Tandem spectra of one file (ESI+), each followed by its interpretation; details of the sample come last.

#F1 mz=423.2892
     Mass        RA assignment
 240.2321       100 C15H30NO+
 423.2892        20 precursor
Interpretation: Likely CCCCCCCCCCCC(=O)NCCC[N+](C)(C)CC(O)CS(=O)(=O)[O-] or a close isomer (C20H42N2O5S, [M+H]+). tR 13.9 min.
Chance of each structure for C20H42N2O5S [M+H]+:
- CCCCCCCCCCCC(=O)NCCC[N+](C)(C)CC(O)CS(=O)(=O)[O-]: 0.72
- something else: 0.28

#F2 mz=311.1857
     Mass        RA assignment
 109.1011         6  C8H13+
 111.0440        11 C6H7O2+
 125.0596         5 C7H9O2+
 149.1324         5 C11H17+
 153.0545        11 C8H9O3+
 191.1064         9 C12H15O2+
 195.1380        13 C12H19O2+
 209.1172       100 C12H17O3+
 237.1120        92 C13H17O4+ (C4H10O lost)
 255.1226        26 C13H19O5+ (C4H8 lost)
 265.1794         5 C16H25O3+ (CH2O2 lost)
 293.1747        22 C17H25O4+ (H2O lost)
 311.1845        24 precursor
Interpretation: Ion C17H27O5+, likely [M+H]+ of C17H26O5; structure open. tR 13.9 min.

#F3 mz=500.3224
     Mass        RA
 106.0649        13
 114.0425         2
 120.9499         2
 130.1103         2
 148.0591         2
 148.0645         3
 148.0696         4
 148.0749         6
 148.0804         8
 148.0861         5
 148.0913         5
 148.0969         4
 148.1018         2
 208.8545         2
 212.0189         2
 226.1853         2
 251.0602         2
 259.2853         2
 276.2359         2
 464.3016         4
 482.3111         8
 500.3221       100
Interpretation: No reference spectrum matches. No formula scored well. Neutral losses: H2O to 482.3111, 2 H2O to 464.3016. Small ions: 106.0649 C7H8N+. tR 13.9 min.

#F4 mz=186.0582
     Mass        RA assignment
  62.9290         3
  93.0572        29 C6H7N+•
 106.0650        44 C7H8N+ (CH4O2S lost)
 121.9661         6
 168.0474        10 C8H10NOS+ (H2O lost)
 186.0580       100 precursor
Interpretation: Ion C8H12NO2S+, likely [M+H]+ of C8H11NO2S; structure open. tR 13.9 min.

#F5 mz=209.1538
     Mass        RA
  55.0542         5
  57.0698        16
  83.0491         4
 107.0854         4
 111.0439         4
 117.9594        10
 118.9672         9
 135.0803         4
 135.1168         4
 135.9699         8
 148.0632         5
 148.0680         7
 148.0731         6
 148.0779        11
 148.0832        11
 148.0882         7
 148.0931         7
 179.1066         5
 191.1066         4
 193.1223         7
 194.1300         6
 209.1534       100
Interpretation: Ion C13H21O2+, likely [M+H]+ of C13H20O2; structure open. tR 13.9 min.

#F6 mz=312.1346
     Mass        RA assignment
 140.0494         7 C10H6N+
 148.0607         5
 148.0660         9
 148.0709        12
 148.0763        15
 148.0819        18
 148.0871        13
 148.0922        11
 148.0973         6
 148.1028         5
 167.0603        32 C11H7N2+
 185.0709        62 C11H9N2O+
 196.1414         5
 209.1169         6
 210.1207        18
 213.0658        21 C12H9N2O2+ (C5H9NO lost)
 237.1116         8
 238.1154        26
 248.1179        10 C16H14N3+ (CH2O2 + H2O lost)
 256.1259         8
 266.1287       100 C16H16N3O+ (CH2O2 lost)
 312.1342        54 precursor
Interpretation: Tentatively CC(C)C(NC(=O)c1cc2c(cn1)[nH]c1ccccc12)C(=O)O or a related isomer (C17H17N3O3, [M+H]+). tR 13.9 min.
Chance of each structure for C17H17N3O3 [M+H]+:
- CC(C)C(NC(=O)c1cc2c(cn1)[nH]c1ccccc12)C(=O)O: 0.39
- CC(C)C(NC(=O)c1nccc2c1[nH]c1ccccc12)C(=O)O (in silico): 0.03
- something else: 0.58

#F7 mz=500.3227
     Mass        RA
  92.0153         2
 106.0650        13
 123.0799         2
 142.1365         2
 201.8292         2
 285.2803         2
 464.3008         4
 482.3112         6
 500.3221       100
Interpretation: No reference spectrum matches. Candidate ion formulas, none certain: C26H46NO8+, score 0.88. If right, neutral C26H45NO8, [M+H]+. Assuming C26H46NO8+: fragment formulas: 482.3112 C26H44NO7+, 464.3008 C26H42NO6+, 123.0799 C8H11O+, 106.0650 C7H8N+. Neutral losses: H2O to 482.3112, 2 H2O to 464.3008. tR 14.0 min.

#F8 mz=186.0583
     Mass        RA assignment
  62.9290         4
  93.0572        24 C6H7N+•
 106.0650        43 C7H8N+ (CH4O2S lost)
 121.9660         9
 148.0632         2
 148.0684         3
 148.0733         3
 148.0787         7
 148.0844         5
 148.0894         3
 148.0948         3
 148.1002         2
 168.0475        11 C8H10NOS+ (H2O lost)
 186.0580       100 precursor
Interpretation: Tentative composition C8H12NO2S+. This spectrum alone may not be enough to confirm it. tR 14.0 min.

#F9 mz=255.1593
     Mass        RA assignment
  57.0699        29   C4H9+
  59.0491         6  C3H7O+
  67.0541         7   C5H7+
  83.0855         7  C6H11+
  95.0854         7  C7H11+
 107.0855        11  C8H11+
 109.1011        27  C8H13+
 111.0803        11 C7H11O+
 121.1010         8  C9H13+
 123.0805         6 C8H11O+
 135.1168         6 C10H15+
 137.0960        14 C9H13O+
 139.0753         8 C8H11O2+
 149.1324        10 C11H17+
 151.1481         8 C11H19+
 153.0909        11 C9H13O2+
 167.1429         7 C11H19O+ (C3H4O3 lost)
 195.1379       100 C12H19O2+ (C2H4O2 lost)
 199.0961         6 C10H15O4+ (C4H8 lost)
 209.1172        18 C12H17O3+ (C2H6O lost)
 219.1743         7
 255.1589        22 precursor
Interpretation: Ion C14H23O4+, likely [M+H]+ of C14H22O4; structure open. tR 14.0 min.

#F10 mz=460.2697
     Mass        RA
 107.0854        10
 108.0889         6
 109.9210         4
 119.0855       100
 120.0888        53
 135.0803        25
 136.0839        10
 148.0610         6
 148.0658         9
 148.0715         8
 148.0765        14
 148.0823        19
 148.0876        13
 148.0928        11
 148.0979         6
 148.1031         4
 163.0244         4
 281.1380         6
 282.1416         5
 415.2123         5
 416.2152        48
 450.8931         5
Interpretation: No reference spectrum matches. No formula scored well. Small ions: 135.0803 C9H11O+, 119.0855 C9H11+, 107.0854 C8H11+. tR 14.1 min.

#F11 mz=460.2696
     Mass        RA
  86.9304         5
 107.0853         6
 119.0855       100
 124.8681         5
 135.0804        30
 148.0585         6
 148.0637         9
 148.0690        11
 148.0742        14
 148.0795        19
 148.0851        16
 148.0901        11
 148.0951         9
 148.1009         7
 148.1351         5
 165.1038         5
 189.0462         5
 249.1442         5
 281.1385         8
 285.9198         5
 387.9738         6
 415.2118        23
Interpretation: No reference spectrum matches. No formula scored well. Neutral losses: C2H7N to 415.2118. Small ions: 135.0804 C9H11O+, 119.0855 C9H11+, 107.0853 C8H11+. tR 14.2 min.

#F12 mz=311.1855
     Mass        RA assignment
 111.0439         9 C6H7O2+
 148.0544         7
 148.0648        10
 148.0701        15
 148.0753        18
 148.0808        28
 148.0863        19
 148.0915        14
 148.0968        10
 148.1019         7
 148.1464         5
 153.0544         9 C8H9O3+
 195.1377         8 C12H19O2+
 209.1171        89 C12H17O3+
 237.1121       100 C13H17O4+ (C4H10O lost)
 238.8425         6
 251.1979         5
 252.9540         6
 255.1223        18 C13H19O5+ (C4H8 lost)
 265.1796         7 C16H25O3+ (CH2O2 lost)
 293.1744        13 C17H25O4+ (H2O lost)
 311.1846        13 precursor
Interpretation: Tentative composition C17H27O5+. This spectrum alone may not be enough to confirm it. tR 14.2 min.

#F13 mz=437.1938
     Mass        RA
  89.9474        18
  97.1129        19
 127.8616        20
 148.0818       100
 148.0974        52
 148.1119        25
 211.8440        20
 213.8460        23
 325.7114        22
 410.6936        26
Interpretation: Tentative composition C24H30NaO6+. This ion alone may not settle the call. Much of the strong signal is not assigned to this ion. tR 14.2 min.

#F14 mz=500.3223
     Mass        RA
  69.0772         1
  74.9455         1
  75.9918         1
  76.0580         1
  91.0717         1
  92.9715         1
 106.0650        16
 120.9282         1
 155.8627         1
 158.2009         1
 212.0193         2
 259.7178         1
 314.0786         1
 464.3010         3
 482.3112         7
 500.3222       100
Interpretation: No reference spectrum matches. Candidate ion formulas, none certain: C26H46NO8+, score 0.93. If right, neutral C26H45NO8, [M+H]+. Assuming C26H46NO8+: assigned ions: 482.3112 C26H44NO7+, 464.3010 C26H42NO6+, 212.0193 C8H6NO6+, 106.0650 C7H8N+. Neutral losses: H2O to 482.3112, 2 H2O to 464.3010. tR 14.2 min.

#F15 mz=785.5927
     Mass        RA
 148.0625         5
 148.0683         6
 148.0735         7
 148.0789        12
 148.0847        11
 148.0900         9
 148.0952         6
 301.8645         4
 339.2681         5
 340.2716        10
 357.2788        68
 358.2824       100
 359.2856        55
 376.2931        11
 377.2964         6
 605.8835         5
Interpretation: Tentative composition C48H81O8+. This ion alone may not settle the call. Much of the strong signal is not assigned to this ion. tR 14.6 min.

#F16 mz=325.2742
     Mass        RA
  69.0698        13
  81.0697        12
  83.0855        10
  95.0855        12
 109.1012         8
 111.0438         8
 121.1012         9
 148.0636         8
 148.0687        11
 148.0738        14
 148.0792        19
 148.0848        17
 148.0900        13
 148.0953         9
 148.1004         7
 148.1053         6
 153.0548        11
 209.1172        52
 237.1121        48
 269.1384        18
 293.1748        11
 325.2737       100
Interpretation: Composition C20H37O3+; not identified further. Possibly formed in the source. Much of the strong signal is not assigned to this ion. tR 14.7 min.

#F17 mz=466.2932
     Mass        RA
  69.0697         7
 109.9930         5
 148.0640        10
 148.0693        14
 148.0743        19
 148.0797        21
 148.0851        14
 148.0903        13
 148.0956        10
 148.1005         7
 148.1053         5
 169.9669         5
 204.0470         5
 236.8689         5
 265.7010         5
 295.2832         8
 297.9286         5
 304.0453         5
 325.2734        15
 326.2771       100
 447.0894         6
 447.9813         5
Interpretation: Tentative composition C22H45NO7P+. tR 14.8 min.

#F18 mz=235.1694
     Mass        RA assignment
  57.0699        20   C4H9+
 110.0713         1
 123.0440         2 C7H7O2+
 179.1066        22 C11H15O2+ (C4H8 lost)
 235.1691       100 precursor
Interpretation: Likely 3,5-Ditert-butyl-4-hydroxybenzaldehyde, CC(C)(C)c1cc(C=O)cc(C(C)(C)C)c1O (C15H22O2, [M+H]+). tR 14.8 min.
Chance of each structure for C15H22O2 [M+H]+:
- 3,5-Ditert-butyl-4-hydroxybenzaldehyde, CC(C)(C)c1cc(C=O)cc(C(C)(C)C)c1O: 0.88
- 3,5-Di-tert-butylsalicylaldehyde, CC(C)(C)c1cc(C=O)c(O)c(C(C)(C)C)c1: 0.06
- something else: 0.06

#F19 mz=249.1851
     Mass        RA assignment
  57.0699        18   C4H9+
 137.0596        10 C8H9O2+
 193.1222        45 C12H17O2+ (C4H8 lost)
 249.1848       100 precursor
Interpretation: Likely 3',5'-Bis(tert-butyl)-4'-hydroxyacetophenone, CC(=O)c1cc(C(C)(C)C)c(O)c(C(C)(C)C)c1 (C16H24O2, [M+H]+). tR 14.9 min.
Chance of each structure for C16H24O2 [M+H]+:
- 3',5'-Bis(tert-butyl)-4'-hydroxyacetophenone, CC(=O)c1cc(C(C)(C)C)c(O)c(C(C)(C)C)c1: 0.76
- 1-(3,5-ditert-butyl-2-hydroxyphenyl)ethanone, CC(=O)c1cc(C(C)(C)C)cc(C(C)(C)C)c1O: 0.03
- 7-tert-butyl-2,2,8-trimethyl-3,4-dihydrochromen-6-ol, Cc1c2c(cc(O)c1C(C)(C)C)CCC(C)(C)O2: 0.03
- something else: 0.18

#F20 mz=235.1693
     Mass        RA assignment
  57.0699        25   C4H9+
 110.0712         3
 123.0440         2 C7H7O2+
 179.1066        23 C11H15O2+ (C4H8 lost)
 235.1691       100 precursor
Interpretation: Likely 3,5-Ditert-butyl-4-hydroxybenzaldehyde, CC(C)(C)c1cc(C=O)cc(C(C)(C)C)c1O (C15H22O2, [M+H]+). tR 14.9 min.
Chance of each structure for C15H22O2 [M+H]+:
- 3,5-Ditert-butyl-4-hydroxybenzaldehyde, CC(C)(C)c1cc(C=O)cc(C(C)(C)C)c1O: 0.87
- 3,5-Di-tert-butylsalicylaldehyde, CC(C)(C)c1cc(C=O)c(O)c(C(C)(C)C)c1: 0.06
- something else: 0.07

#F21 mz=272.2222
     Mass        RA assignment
  57.0699        13   C4H9+
  67.0542         4   C5H7+
  71.0854         6  C5H11+
  90.0549       100 C3H8NO2+
  95.0854         5  C7H11+
Interpretation: Ion C15H30NO3+, likely [M+H]+ of C15H29NO3; structure open. Class: Carboxylic acids and derivatives. tR 14.9 min.
Chance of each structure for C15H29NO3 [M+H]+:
- 2-(dodecanoylamino)propanoic acid, CCCCCCCCCCCC(=O)NC(C)C(=O)O: 0.30
- N-Dodecanoyl-N-methylglycine, CCCCCCCCCCCC(=O)N(C)CC(=O)O: 0.13
- something else: 0.57

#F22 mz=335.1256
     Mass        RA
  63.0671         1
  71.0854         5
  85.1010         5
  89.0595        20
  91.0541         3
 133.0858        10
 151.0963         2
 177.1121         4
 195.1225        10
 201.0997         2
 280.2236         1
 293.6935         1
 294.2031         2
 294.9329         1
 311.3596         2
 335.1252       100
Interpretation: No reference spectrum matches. Candidate ion formulas, none certain: C14H24O7P+, score 0.77. If right, neutral C14H23O7P, [M+H]+. Assuming C14H24O7P+: main product ions: 177.1121 C8H17O4+, 151.0963 C6H15O4+, 133.0858 C6H13O3+, 91.0541 C7H7+, 89.0595 C4H9O2+, 85.1010 C6H13+, 71.0854 C5H11+. tR 14.9 min.

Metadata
Species: Escherichia coli
Acquired on: Orbitrap Fusion Lumos
Study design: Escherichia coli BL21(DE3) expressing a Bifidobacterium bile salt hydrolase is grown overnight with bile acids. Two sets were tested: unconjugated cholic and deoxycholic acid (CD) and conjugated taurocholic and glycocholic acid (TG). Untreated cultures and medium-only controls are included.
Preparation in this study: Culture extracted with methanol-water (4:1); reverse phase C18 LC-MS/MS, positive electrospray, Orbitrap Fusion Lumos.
Sample: method: C18 reverse phase, positive ESI, Orbitrap Fusion Lumos; strain: BL21(DE3); treatment: untreated; genotype: expressing Bifidobacterium bile salt hydrolase; bile acid set: unconjugated (CD); extract: methanol-water (4:1); material: bacterial culture
Project: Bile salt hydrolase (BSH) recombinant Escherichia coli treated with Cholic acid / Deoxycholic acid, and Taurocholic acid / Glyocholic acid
